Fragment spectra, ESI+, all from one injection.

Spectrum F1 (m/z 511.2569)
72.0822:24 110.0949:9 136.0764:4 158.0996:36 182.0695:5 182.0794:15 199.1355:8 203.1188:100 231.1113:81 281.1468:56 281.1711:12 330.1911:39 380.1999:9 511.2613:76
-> Tentative composition C24H39N4O6S+. Observed at 14.9 min.
Fragment ions: 136.0764 C8H10NO+; 158.0996 C8H16NS+; 203.1188 C12H15N2O+; 281.1468 C9H21N4O6+; 281.1711 C11H25N2O6+; 511.2613 C24H39N4O6S+ precursor
Candidates for C24H38N4O6S [M+H]+, with the chance of each: CSCCC(N)C(=O)NC(C(=O)NC(C(=O)NC(Cc1ccc(O)cc1)C(=O)O)C(C)C)C(C)C (in silico): 10%; something else: 90%

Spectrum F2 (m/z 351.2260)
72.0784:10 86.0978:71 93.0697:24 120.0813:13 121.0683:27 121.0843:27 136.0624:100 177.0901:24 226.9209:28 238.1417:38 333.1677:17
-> Low-mass fragments fit 120.0813 C8H10N+, 93.0697 C7H9+. Observed at 15.2 min.

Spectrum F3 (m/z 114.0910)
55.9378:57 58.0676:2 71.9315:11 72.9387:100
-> Tentative composition C6H12NO+. May be an in-source fragment. Some main peaks are unassigned, so the spectrum may be mixed. Observed at 15.2 min.

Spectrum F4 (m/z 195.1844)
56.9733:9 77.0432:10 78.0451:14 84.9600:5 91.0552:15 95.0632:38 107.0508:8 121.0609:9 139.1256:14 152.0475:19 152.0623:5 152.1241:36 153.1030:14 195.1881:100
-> No confident match or formula. Observed at 14.7 min.

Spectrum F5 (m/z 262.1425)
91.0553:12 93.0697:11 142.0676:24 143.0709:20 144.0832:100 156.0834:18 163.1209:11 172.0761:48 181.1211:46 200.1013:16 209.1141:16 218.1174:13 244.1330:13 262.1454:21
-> Neutral losses: H2O to 244.1330. Low-mass fragments fit 93.0697 C7H9+, 91.0553 C7H7+. Observed at 14.8 min.

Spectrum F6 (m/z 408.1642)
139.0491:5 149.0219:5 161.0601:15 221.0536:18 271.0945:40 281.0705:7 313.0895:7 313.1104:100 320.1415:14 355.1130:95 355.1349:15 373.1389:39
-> Composition C20H26NO8+; not identified further. A better scan would help confirm this. Some main peaks are unassigned, so the spectrum may be mixed. Observed at 14.9 min.

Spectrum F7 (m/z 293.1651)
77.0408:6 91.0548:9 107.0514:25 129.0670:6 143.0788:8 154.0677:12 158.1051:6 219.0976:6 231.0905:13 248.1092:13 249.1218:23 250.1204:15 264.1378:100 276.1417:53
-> Composition C19H21N2O+; not identified further. Observed at 14.7 min.

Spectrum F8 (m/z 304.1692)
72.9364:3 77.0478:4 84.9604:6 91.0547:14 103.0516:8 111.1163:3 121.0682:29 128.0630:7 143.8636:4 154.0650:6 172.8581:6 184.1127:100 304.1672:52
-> Tentative formulas, best first: C21H22NO+ (score 0.92, explains 52%). If right, neutral C21H21NO, [M+H]+. If C21H22NO+: main product ions: 184.1127 C13H14N+, 154.0650 C11H8N+, 91.0547 C7H7+. Observed at 14.9 min.

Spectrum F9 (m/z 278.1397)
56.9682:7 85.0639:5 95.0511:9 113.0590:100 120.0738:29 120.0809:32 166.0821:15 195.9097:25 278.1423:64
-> Tentative formulas, best first: C15H20NO4+ (score 0.24, explains 48%). Low-mass fragments fit 120.0809 C8H10N+. Often a marker: 120.0809 (phenylalanine immonium); isomers are possible. Observed at 14.8 min.

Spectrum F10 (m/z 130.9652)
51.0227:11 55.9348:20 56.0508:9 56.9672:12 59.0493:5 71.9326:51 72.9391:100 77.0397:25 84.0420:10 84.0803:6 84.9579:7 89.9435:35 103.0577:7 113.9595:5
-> Likely inorganic or metal-containing ion. Observed at 15.2 min.

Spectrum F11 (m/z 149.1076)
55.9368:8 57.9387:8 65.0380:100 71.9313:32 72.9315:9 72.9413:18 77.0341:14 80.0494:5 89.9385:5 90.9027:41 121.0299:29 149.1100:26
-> Tentative composition C9H13N2+. Some main peaks are unassigned, so the spectrum may be mixed. Observed at 15.1 min.

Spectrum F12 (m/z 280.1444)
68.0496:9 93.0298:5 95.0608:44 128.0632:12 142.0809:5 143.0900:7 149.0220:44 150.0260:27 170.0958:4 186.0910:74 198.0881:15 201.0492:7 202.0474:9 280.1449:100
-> C17H18N3O+; most likely C17H17N3O as [M+H]+. No structure assigned. Observed at 14.9 min.
Fragment ions: 68.0496 C4H6N+; 95.0608 C5H7N2+ (loss of C12H11NO); 128.0632 C10H8+•; 170.0958 C12H12N+ (loss of C5H6N2O); 186.0910 C12H12NO+ (loss of C5H6N2); 280.1449 C17H18N3O+ precursor

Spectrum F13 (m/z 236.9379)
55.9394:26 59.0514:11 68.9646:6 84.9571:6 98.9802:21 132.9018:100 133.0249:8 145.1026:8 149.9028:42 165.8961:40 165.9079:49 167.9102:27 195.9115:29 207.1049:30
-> Likely inorganic or metal-containing ion. Observed at 15.0 min.

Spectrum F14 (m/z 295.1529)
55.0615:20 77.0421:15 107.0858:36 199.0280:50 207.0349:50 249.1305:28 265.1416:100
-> Neutral losses: CH2O to 265.1416. Low-mass fragments fit 107.0858 C8H11+. Observed at 15.1 min.

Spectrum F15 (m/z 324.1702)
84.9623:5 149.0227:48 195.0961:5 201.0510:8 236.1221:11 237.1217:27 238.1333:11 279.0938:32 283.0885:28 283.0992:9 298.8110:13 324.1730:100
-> Tentative composition C19H22N3O2+. Observed at 14.7 min.

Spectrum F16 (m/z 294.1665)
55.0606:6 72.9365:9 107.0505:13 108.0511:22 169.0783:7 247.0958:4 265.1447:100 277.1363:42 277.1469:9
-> Tentative composition C19H21N2O+. What was isolated is the M+1 isotope of that ion. Observed at 14.7 min.

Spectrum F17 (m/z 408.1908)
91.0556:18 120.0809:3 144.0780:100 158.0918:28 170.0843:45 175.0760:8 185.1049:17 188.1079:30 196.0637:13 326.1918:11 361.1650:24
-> Tentative composition C23H26N3O4+. Observed at 15.2 min.
Fragment ions: 158.0918 C6H12N3O2+; 170.0843 C11H10N2+•; 175.0760 C11H11O2+; 188.1079 C12H14NO+; 196.0637 C12H8N2O+•

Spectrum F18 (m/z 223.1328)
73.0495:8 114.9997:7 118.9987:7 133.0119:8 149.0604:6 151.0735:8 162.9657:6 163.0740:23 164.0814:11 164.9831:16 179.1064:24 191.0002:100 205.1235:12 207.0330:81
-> Tentative composition C13H19O3+. This spectrum alone may not be enough to confirm it. Some main peaks are unassigned, so the spectrum may be mixed. Observed at 15.0 min.

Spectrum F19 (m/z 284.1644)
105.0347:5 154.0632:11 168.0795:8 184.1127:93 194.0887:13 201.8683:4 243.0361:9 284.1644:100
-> C18H22NO2+; most likely C18H21NO2 as [M+H]+. No structure assigned. Observed at 14.7 min.
Fragment ions: 105.0347 C7H5O+ (loss of C11H17NO); 184.1127 C13H14N+ (loss of C5H8O2); 284.1644 C18H22NO2+ precursor

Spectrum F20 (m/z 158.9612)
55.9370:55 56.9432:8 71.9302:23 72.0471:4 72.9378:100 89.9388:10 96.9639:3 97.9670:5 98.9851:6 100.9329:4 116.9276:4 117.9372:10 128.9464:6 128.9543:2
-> Likely inorganic or metal-containing ion. Observed at 15.2 min.

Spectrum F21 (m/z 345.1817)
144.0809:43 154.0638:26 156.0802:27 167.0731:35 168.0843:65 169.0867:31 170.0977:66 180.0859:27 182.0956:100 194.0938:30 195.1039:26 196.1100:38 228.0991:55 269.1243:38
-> Low-mass fragments fit 170.0977 C12H12N+, 144.0809 C10H10N+. Observed at 14.7 min.

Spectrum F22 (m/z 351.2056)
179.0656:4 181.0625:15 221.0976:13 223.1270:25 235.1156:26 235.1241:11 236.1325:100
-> Tentative composition C22H27N2O2+. Observed at 14.9 min.
Fragment ions: 221.0976 C16H13O+ (loss of C6H14N2O); 235.1241 C16H15N2+ (loss of C6H12O2); 236.1325 C16H16N2+•
Candidates for C22H26N2O2 [M+H]+, with the chance of each: Cc1cc(C#CC2CC2)ccc1C1=NN=C(CC2OCC(C)(C)CO2)C1: 14%; C=C1C2CC(CC)C3N1CCc1c([nH]c4ccccc14)C3(C(=O)OC)C2: 4%; something else: 82%

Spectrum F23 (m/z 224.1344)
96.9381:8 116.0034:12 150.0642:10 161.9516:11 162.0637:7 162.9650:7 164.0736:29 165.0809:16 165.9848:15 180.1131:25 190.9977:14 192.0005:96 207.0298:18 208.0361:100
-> Unknown. Observed at 15.0 min.

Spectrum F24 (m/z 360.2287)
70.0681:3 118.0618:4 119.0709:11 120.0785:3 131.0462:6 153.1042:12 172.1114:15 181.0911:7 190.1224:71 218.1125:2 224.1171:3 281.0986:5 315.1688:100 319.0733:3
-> Tentative formulas, best first: C20H30N3O3+ (score 0.13, explains 70%). Low-mass fragments fit 119.0709 C5H11O3+. Observed at 14.7 min.

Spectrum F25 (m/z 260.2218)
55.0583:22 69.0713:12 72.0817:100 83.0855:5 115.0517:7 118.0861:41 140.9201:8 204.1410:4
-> C14H30NO3+; most likely C14H29NO3 as [M+H]+. No structure assigned. Likely class: Carboxylic acids and derivatives. Observed at 14.7 min.
Fragment ions: 72.0817 C4H10N+ (loss of C10H20O3); 83.0855 C6H11+ (loss of C8H19NO3); 118.0861 C5H12NO2+ (loss of C9H18O)

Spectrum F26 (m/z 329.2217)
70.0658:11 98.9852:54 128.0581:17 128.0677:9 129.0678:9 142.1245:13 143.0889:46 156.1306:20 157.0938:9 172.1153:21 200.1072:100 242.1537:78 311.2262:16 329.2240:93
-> C20H29N2O2+; most likely C20H28N2O2 as [M+H]+. No structure assigned. Observed at 15.3 min.
Fragment ions: 70.0658 C4H8N+; 200.1072 C13H14NO+ (loss of C7H15NO); 242.1537 C16H20NO+ (loss of C4H9NO); 329.2240 C20H29N2O2+ precursor
Candidates for C20H28N2O2 [M+H]+, with the chance of each: CCN(CC)CCCN1C(=O)CC2(CCCc3ccccc32)C1=O: 14%; COc1ccc(-c2cc(CN3CCOCC3)c(C)n2C(C)C)cc1: 9%; CCN(C)CCCCN1C(=O)CC2(CCCc3ccccc32)C1=O: 5%; CCOC1CCN(Cc2c(OC3CC3)cc(C)c3[nH]ccc23)CC1: 4%; CCCNCCCCN1C(=O)CC2(CCCc3ccccc32)C1=O: 4%; something else: 64%

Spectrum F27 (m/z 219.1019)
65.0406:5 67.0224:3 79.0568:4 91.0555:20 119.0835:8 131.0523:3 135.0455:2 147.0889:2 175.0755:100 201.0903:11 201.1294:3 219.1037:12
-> C13H15O3+; most likely C13H14O3 as [M+H]+. No structure assigned. Observed at 15.3 min.
Fragment ions: 91.0555 C7H7+ (loss of C6H8O3); 175.0755 C11H11O2+ (loss of C2H4O); 201.0903 C13H13O2+ (loss of H2O); 219.1037 C13H15O3+ precursor

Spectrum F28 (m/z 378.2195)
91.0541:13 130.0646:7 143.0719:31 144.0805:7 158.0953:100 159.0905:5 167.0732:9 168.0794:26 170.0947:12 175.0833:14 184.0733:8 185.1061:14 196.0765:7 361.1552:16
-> Low-mass fragments fit 144.0805 C10H10N+, 91.0541 C7H7+. Observed at 15.1 min.

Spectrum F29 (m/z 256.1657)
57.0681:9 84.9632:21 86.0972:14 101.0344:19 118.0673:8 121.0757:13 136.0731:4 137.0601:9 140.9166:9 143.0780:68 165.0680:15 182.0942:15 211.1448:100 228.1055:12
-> Neutral losses: CH3NO to 211.1448. Low-mass fragments fit 121.0757 C7H9N2+, 101.0344 C3H5N2O2+, 86.0972 C5H12N+. Observed at 14.9 min.

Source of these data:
Source given for the study: vinegar
MS platform: Agilent 5977B,  TripleTOF5600
This injection: material: commercial vinegar
Study: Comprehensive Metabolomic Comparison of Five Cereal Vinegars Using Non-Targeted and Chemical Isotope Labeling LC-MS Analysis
